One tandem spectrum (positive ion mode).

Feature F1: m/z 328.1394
[94.0654,10]
[124.0759,9]
[173.0960,10] (C12H13O+)
[177.0911,12] (C11H13O2+)
[178.0864,43] (C10H12NO2+)
[191.1061,9] (C12H15O2+)
[201.0915,12] (C13H13O2+)
[203.1073,14] (C13H15O2+)
[205.0867,11] (C12H13O3+)
[206.0820,8] (C11H12NO3+)
[219.1022,13] (C13H15O3+)
[222.1121,15] (C12H16NO3+)
[224.0922,100] (C11H14NO4+)
[229.0871,9] (C14H13O3+)
[246.1152,10]
[247.0966,23] (C14H15O4+)
[247.1342,12]
[250.1306,14]
[264.0893,8]
[264.1245,23]
[265.1067,26] (C14H17O5+)
[268.1180,10] (C13H18NO5+)
[275.0928,18]
[275.1240,14]
[282.1340,16] (C14H20NO5+)
[292.0834,9]
[292.1198,20]
[293.1027,38] (C15H17O6+)
[293.1389,19]
[296.1141,9] (C14H18NO6+)
[296.1500,50]
[310.1289,43] (C15H20NO6+)
[310.1597,9]
[310.2026,11]
[311.1133,34] (C15H19O7+)
[311.1507,13]
Result: The ion is C15H22NO7+. A better scan would help confirm this. tR 220 s.

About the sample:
Source given for the study: environmental samples
Mass spectrometer: Q Exactive
Study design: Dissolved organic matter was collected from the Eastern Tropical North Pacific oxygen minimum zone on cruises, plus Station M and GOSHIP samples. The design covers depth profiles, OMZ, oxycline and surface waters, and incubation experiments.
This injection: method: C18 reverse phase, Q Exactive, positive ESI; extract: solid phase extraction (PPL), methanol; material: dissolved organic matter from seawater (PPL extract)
Title: Lab ETNP 2017 and 2018
Keywords: DOM, marine metabolomes
